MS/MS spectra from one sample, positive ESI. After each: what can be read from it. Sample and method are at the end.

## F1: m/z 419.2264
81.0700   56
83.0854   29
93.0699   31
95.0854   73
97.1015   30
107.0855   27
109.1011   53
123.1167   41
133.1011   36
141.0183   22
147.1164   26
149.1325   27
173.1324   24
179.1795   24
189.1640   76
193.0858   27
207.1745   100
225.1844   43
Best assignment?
C20H35O9+; most likely C20H34O9 as [M+H]+. No structure assigned. Retention time: 254 s.
Peak assignments: 81.0700 C6H9+; 83.0854 C6H11+; 93.0699 C7H9+; 95.0854 C7H11+; 97.1015 C7H13+; 107.0855 C8H11+; 109.1011 C8H13+; 123.1167 C9H15+; 133.1011 C10H13+; 141.0183 C6H5O4+; 147.1164 C11H15+; 149.1325 C11H17+; 173.1324 C13H17+; 179.1795 C13H23+; 189.1640 C14H21+; 193.0858 C11H13O3+; 207.1745 C14H23O+; 225.1844 C14H25O2+

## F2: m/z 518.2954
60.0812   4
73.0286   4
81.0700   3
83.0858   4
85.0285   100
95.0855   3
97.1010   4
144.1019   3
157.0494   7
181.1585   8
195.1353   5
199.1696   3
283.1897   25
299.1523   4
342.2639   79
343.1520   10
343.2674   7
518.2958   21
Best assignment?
Mass differences fit C6H8O6 to 342.2639. By mass alone: 157.0494 C7H9O4+, 85.0285 C4H5O2+. Often a marker: 85.0285 (the acylcarnitine marker); isomers are possible. No confident formula. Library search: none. Retention time: 266 s.

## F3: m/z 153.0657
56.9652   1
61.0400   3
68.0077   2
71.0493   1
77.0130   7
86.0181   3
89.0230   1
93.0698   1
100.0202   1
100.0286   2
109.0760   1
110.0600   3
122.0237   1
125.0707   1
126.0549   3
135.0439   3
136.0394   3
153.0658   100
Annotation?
Likely N1-Methyl-2-pyridone-5-carboxamide, Cn1cc(C(N)=O)ccc1=O (C7H8N2O2, [M+H]+). Retention time: 269 s.
Structure candidates for C7H8N2O2 [M+H]+, most likely first: 86% N1-Methyl-2-pyridone-5-carboxamide, Cn1cc(C(N)=O)ccc1=O; 14% not listed
Peak assignments: 71.0493 C4H7O+; 77.0130 C4HN2+; 109.0760 C6H9N2+; 110.0600 C6H8NO+; 122.0237 C6H4NO2+; 125.0707 C6H9N2O+; 126.0549 C6H8NO2+; 136.0394 C7H6NO2+; 153.0658 C7H9N2O2+ precursor

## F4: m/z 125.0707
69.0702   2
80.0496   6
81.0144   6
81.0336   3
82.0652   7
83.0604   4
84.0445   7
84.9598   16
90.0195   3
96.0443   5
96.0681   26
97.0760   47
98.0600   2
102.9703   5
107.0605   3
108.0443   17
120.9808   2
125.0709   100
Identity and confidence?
C6H9N2O+; most likely C6H8N2O as [M+H]+. No structure assigned. Retention time: 269 s.
Peak assignments: 69.0702 C5H9+; 80.0496 C5H6N+; 81.0336 C5H5O+; 82.0652 C5H8N+; 83.0604 C4H7N2+; 84.0445 C4H6NO+; 96.0443 C5H6NO+; 97.0760 C5H9N2+; 98.0600 C5H8NO+; 107.0605 C6H7N2+; 108.0443 C6H6NO+; 125.0709 C6H9N2O+ precursor

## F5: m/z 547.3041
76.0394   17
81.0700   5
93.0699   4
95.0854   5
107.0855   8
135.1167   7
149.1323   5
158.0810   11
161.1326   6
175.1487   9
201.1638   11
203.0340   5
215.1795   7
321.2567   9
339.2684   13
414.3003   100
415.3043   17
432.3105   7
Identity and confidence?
Ion formula C26H47N2O8S+; adduct and structure open. Retention time: 271 s.

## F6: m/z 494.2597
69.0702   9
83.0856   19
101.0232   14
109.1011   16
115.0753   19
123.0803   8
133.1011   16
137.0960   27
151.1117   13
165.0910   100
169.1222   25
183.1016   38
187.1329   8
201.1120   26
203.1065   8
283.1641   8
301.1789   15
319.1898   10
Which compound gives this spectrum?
C22H40NO11+; most likely C22H36O11 as [M+NH4]+. No structure assigned. Retention time: 258 s.
Peak assignments: 69.0702 C5H9+; 83.0856 C6H11+; 101.0232 C4H5O3+; 109.1011 C8H13+; 115.0753 C6H11O2+; 123.0803 C8H11O+; 133.1011 C10H13+; 137.0960 C9H13O+; 151.1117 C10H15O+; 165.0910 C10H13O2+; 169.1222 C10H17O2+; 183.1016 C10H15O3+; 187.1329 C10H19O3+; 201.1120 C10H17O4+; 203.1065 C13H15O2+; 301.1789 C19H25O3+; 319.1898 C19H27O4+

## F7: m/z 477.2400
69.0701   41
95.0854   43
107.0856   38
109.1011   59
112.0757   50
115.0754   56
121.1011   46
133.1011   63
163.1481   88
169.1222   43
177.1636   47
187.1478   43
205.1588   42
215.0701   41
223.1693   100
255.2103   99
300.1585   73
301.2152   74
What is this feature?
By mass alone: 169.1222 C10H17O2+, 163.1481 C12H19+, 133.1011 C10H13+, 121.1011 C9H13+, 115.0754 C6H11O2+, 112.0757 C6H10NO+, 109.1011 C8H13+, 107.0856 C8H11+, 95.0854 C7H11+, 69.0701 C5H9+. No confident formula. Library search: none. Retention time: 260 s.

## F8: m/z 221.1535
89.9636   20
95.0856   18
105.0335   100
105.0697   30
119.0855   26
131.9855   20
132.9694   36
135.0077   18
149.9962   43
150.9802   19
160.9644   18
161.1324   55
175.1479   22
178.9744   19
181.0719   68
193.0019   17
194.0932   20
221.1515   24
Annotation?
Best ion formula, uncertain: C14H21O2+. Retention time: 271 s.

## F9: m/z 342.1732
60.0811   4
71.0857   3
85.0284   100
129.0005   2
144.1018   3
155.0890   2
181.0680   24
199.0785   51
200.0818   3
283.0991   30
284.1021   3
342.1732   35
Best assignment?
Mass differences fit C3H9N to 283.0991. Candidate ion formulas, none certain: C17H28NO4S+ (88% of fragment height). Top candidate: [M+H]+ of C17H27NO4S. Under C17H28NO4S+: main product ions: 283.0991 C14H19O4S+, 199.0785 C10H15O2S+, 181.0680 C10H13OS+, 85.0284 C4H5O2+, 60.0811 C3H10N+. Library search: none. Retention time: 259 s.

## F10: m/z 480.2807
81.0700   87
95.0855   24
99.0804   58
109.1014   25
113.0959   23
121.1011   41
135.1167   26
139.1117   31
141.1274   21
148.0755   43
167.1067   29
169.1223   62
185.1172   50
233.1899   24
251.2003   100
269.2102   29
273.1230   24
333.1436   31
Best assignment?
Best ion formula, uncertain: C22H42NO10+. A better scan would help confirm this. Retention time: 260 s.
Peak assignments: 81.0700 C6H9+; 95.0855 C7H11+; 99.0804 C6H11O+; 109.1014 C8H13+; 113.0959 C7H13O+; 121.1011 C9H13+; 135.1167 C10H15+; 139.1117 C9H15O+; 141.1274 C9H17O+; 167.1067 C10H15O2+; 169.1223 C10H17O2+; 185.1172 C10H17O3+; 233.1899 C16H25O+; 251.2003 C16H27O2+; 269.2102 C16H29O3+

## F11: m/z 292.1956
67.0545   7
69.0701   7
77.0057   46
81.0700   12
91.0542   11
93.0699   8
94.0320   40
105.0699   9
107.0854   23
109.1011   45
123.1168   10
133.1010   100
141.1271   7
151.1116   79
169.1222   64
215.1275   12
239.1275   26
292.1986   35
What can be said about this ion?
By mass alone: 141.1271 C9H17O+, 91.0542 C7H7+, 81.0700 C6H9+, 69.0701 C5H9+, 67.0545 C5H7+. No confident formula. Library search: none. Retention time: 252 s.

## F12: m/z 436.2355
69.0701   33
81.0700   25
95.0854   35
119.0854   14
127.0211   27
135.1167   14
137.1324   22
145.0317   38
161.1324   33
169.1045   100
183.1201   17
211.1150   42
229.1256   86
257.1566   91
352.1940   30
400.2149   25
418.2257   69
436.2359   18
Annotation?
Mass differences fit H2O to 418.2257, 2 H2O to 400.2149. Candidate ion formulas, none certain: C20H38NO7S+ (100% of fragment height). Top candidate: [M+H]+ of C20H37NO7S. Under C20H38NO7S+: fragment formulas: 418.2257 C20H36NO6S+, 400.2149 C20H34NO5S+, 352.1940 C19H30NO3S+, 257.1566 C14H25O2S+, 229.1256 C12H21O2S+, 211.1150 C12H19OS+, 183.1201 C11H19S+, 169.1045 C10H17S+, 161.1324 C12H17+, 145.0317 C6H9O2S+, 137.1324 C10H17+, 135.1167 C10H15+, 127.0211 C6H7OS+, 119.0854 C9H11+, 95.0854 C7H11+, 81.0700 C6H9+, 69.0701 C5H9+. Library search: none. Retention time: 257 s.

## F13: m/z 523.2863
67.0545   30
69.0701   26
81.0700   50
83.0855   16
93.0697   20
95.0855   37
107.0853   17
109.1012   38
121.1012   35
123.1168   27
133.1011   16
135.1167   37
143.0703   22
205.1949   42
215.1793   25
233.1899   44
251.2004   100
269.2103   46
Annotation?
C23H43N2O11+; most likely C23H39NO11 as [M+NH4]+. No structure assigned. Retention time: 263 s.
Peak assignments: 67.0545 C5H7+; 69.0701 C5H9+; 81.0700 C6H9+; 83.0855 C6H11+; 93.0697 C7H9+; 95.0855 C7H11+; 107.0853 C8H11+; 109.1012 C8H13+; 121.1012 C9H13+; 123.1168 C9H15+; 133.1011 C10H13+; 135.1167 C10H15+; 143.0703 C7H11O3+; 205.1949 C15H25+; 215.1793 C16H23+; 233.1899 C16H25O+; 251.2004 C16H27O2+; 269.2103 C16H29O3+

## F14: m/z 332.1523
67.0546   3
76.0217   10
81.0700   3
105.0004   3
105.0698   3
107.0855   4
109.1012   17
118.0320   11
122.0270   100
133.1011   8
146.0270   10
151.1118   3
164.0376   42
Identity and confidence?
C15H26NO5S+; most likely C15H25NO5S as [M+H]+. No structure assigned. Class: Carboxylic acids and derivatives. Retention time: 260 s.
Peak assignments: 76.0217 C2H6NS+; 107.0855 C8H11+; 109.1012 C8H13+; 118.0320 C4H8NOS+; 122.0270 C3H8NO2S+; 133.1011 C10H13+; 146.0270 C5H8NO2S+; 164.0376 C5H10NO3S+

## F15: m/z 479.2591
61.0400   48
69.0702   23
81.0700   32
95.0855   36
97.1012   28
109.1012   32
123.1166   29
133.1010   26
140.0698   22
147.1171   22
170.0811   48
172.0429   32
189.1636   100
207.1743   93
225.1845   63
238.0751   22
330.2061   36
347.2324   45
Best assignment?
By mass alone: 170.0811 C8H12NO3+, 147.1171 C11H15+, 133.1010 C10H13+, 123.1166 C9H15+, 109.1012 C8H13+, 97.1012 C7H13+, 95.0855 C7H11+, 81.0700 C6H9+, 69.0702 C5H9+. No confident formula. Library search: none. Retention time: 267 s.

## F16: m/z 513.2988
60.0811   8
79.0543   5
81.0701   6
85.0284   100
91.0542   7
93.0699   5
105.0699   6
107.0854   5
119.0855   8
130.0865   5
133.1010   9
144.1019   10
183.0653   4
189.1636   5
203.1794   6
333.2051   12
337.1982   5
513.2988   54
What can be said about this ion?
Candidate ion formulas, none certain: C26H45N2O6S+ (100% of fragment height). Under C26H45N2O6S+: peaks explained: 337.1982 C23H29S+, 333.2051 C20H29O4+, 203.1794 C15H23+, 189.1636 C14H21+, 183.0653 C9H11O4+, 144.1019 C7H14NO2+, 133.1010 C10H13+, 130.0865 C6H12NO2+, 119.0855 C9H11+, 107.0854 C8H11+, 105.0699 C8H9+, 93.0699 C7H9+, 91.0542 C7H7+, 85.0284 C4H5O2+, 81.0701 C6H9+, 79.0543 C6H7+, 60.0811 C3H10N+. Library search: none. Retention time: 254 s.

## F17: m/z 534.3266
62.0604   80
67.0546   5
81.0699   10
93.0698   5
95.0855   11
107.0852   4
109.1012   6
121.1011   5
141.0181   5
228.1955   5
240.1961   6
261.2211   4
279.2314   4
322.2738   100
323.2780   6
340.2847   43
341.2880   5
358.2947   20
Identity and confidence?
C26H48NO10+; most likely C26H47NO10 as [M+H]+. No structure assigned. Retention time: 256 s.
Peak assignments: 62.0604 C2H8NO+; 67.0546 C5H7+; 81.0699 C6H9+; 93.0698 C7H9+; 95.0855 C7H11+; 109.1012 C8H13+; 121.1011 C9H13+; 141.0181 C6H5O4+; 228.1955 C13H26NO2+; 240.1961 C14H26NO2+; 279.2314 C18H31O2+; 322.2738 C20H36NO2+; 340.2847 C20H38NO3+; 358.2947 C20H40NO4+

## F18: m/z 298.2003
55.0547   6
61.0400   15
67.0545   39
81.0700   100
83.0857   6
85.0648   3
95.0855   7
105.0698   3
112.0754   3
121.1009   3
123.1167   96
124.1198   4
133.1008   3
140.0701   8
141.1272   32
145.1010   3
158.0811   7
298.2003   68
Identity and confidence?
Candidate ion formulas, none certain: C16H28NO4+ (89% of fragment height). Top candidate: [M+H]+ of C16H27NO4. Under C16H28NO4+: peaks explained: 158.0811 C7H12NO3+, 141.1272 C9H17O+, 140.0701 C7H10NO2+, 123.1167 C9H15+, 95.0855 C7H11+, 83.0857 C6H11+, 81.0700 C6H9+, 67.0545 C5H7+, 55.0547 C4H7+. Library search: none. Retention time: 266 s.

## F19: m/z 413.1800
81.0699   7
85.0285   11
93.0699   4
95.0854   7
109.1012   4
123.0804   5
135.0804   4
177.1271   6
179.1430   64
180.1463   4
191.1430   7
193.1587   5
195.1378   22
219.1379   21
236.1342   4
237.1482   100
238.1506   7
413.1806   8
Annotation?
C20H29O9+; most likely C20H28O9 as [M+H]+. No structure assigned. A better scan would help confirm this. Retention time: 258 s.
Peak assignments: 81.0699 C6H9+; 85.0285 C4H5O2+; 95.0854 C7H11+; 109.1012 C8H13+; 123.0804 C8H11O+; 135.0804 C9H11O+; 177.1271 C12H17O+; 179.1430 C12H19O+; 191.1430 C13H19O+; 193.1587 C13H21O+; 195.1378 C12H19O2+; 219.1379 C14H19O2+; 237.1482 C14H21O3+; 413.1806 C20H29O9+ precursor

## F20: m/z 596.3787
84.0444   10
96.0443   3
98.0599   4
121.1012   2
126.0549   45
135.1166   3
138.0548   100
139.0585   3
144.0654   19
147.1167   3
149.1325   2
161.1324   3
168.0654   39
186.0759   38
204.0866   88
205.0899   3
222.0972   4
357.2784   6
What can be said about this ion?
[M+H]+ of C32H53NO9; a weak lead is CC(=O)NC1C(OC2CC3C4CCC(C(C)CCC(=O)O)C4(C)CCC3C3(C)CCC(O)CC23)OC(CO)C(O)C1O or something close to it. Class: Steroids and steroid derivatives. Retention time: 263 s.
Structure candidates for C32H53NO9 [M+H]+, most likely first: 11% CC(=O)NC1C(OC2CC3C4CCC(C(C)CCC(=O)O)C4(C)CCC3C3(C)CCC(O)CC23)OC(CO)C(O)C1O; 8% CC(=O)NC1C(OC2CCC3(C)C(C2)CC(O)C2C3CCC3(C)C(C(C)CCC(=O)O)CCC23)OC(CO)C(O)C1O; 5% CC(=O)NC1C(OC2CC3CC(O)CCC3(C)C3CCC4(C)C(C(C)CCC(=O)O)CCC4C23)OC(CO)C(O)C1O; 5% CC(=O)NC1C(OC2CCC3(C)C(CCC4C3CC(O)C3(C)C(C(C)CCC(=O)O)CCC43)C2)OC(CO)C(O)C1O; 4% CC(=O)NC1C(OC2CCC3(C)C(C2)C(O)CC2C4CCC(C(C)CCC(=O)O)C4(C)CCC23)OC(CO)C(O)C1O; 67% not listed
Peak assignments: 84.0444 C4H6NO+; 98.0599 C5H8NO+; 126.0549 C6H8NO2+; 138.0548 C7H8NO2+; 144.0654 C6H10NO3+; 168.0654 C8H10NO3+; 186.0759 C8H12NO4+; 204.0866 C8H14NO5+; 222.0972 C8H16NO6+; 357.2784 C24H37O2+

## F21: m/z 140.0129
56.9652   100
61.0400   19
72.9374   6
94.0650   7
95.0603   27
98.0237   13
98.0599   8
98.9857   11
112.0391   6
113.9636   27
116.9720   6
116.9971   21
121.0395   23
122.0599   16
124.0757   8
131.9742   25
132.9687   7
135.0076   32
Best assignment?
No confident formula. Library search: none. Retention time: 269 s.

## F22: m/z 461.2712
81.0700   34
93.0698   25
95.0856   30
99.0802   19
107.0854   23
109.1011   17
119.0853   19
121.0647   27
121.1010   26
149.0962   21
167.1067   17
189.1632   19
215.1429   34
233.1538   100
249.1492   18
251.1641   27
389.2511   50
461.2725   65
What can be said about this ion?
Best ion formula, uncertain: C21H42NaO9+. Another ion of the same compound would help confirm this. Retention time: 257 s.
Peak assignments: 81.0700 C6H9+; 93.0698 C7H9+; 95.0856 C7H11+; 99.0802 C6H11O+; 107.0854 C8H11+; 109.1011 C8H13+; 119.0853 C9H11+; 121.0647 C8H9O+; 121.1010 C9H13+; 149.0962 C10H13O+; 167.1067 C10H15O2+; 189.1632 C14H21+; 215.1429 C15H19O+; 233.1538 C15H21O2+; 249.1492 C15H21O3+; 251.1641 C15H23O3+; 389.2511 C18H38NaO7+; 461.2725 C21H42NaO9+ precursor

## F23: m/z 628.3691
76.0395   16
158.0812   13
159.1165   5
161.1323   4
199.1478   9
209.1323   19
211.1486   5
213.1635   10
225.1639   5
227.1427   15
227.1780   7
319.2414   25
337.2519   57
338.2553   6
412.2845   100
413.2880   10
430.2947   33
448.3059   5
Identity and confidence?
C32H54NO11+; most likely C32H53NO11 as [M+H]+. No structure assigned. Class: Steroids and steroid derivatives. Retention time: 251 s.
Structure candidates for C32H53NO11 [M+H]+, most likely first: 8% CC(CCC(=O)NCC(=O)O)C1CCC2C3C(O)CC4CC(OC5OC(CO)C(O)C(O)C5O)CCC4(C)C3CC(O)C12C (in silico); 3% CC(CCC(=O)NCC(=O)O)C1CCC2C3C(O)CC4CC(O)CCC4(C)C3CC(OC3OC(CO)C(O)C(O)C3O)C12C (in silico); 89% not listed
Peak assignments: 76.0395 C2H6NO2+; 158.0812 C7H12NO3+; 159.1165 C12H15+; 161.1323 C12H17+; 199.1478 C15H19+; 209.1323 C16H17+; 211.1486 C16H19+; 213.1635 C16H21+; 225.1639 C17H21+; 227.1427 C16H19O+; 319.2414 C24H31+; 337.2519 C24H33O+; 430.2947 C26H40NO4+; 448.3059 C26H42NO5+

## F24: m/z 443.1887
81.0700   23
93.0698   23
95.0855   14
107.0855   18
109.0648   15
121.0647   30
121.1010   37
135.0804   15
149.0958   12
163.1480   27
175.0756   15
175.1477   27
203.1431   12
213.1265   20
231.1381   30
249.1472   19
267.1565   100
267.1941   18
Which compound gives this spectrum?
Mass differences fit C6H8O6 to 267.1565. By mass alone: 163.1480 C12H19+, 149.0958 C10H13O+, 135.0804 C9H11O+, 121.1010 C9H13+, 121.0647 C8H9O+, 109.0648 C7H9O+, 107.0855 C8H11+, 95.0855 C7H11+, 93.0698 C7H9+, 81.0700 C6H9+. Candidate ion formulas, none certain: C19H32NaO10+ (91% of fragment height). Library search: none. Retention time: 256 s.

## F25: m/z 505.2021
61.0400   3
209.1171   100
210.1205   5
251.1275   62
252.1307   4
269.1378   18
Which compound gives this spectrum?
Candidate ion formulas, none certain: C21H33N2O12+ (97% of fragment height). Under C21H33N2O12+: fragments: 269.1378 C14H21O5+, 251.1275 C14H19O4+, 209.1171 C12H17O3+. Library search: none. Retention time: 269 s.

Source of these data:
Source: Homo sapiens
Mass spectrometer: Q Exactive
Study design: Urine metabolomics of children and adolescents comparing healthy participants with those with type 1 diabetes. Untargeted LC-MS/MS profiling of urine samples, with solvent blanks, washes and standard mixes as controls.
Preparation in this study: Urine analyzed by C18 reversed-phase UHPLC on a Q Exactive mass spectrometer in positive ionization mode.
Sample: material: urine; clinical group: type 1 diabetes; method: C18 RP-UHPLC positive mode, Q Exactive
Dataset: SEED Grants - - Urine
Keywords: GNPS, Urine, SEED Grants, Metabolomics
Accession: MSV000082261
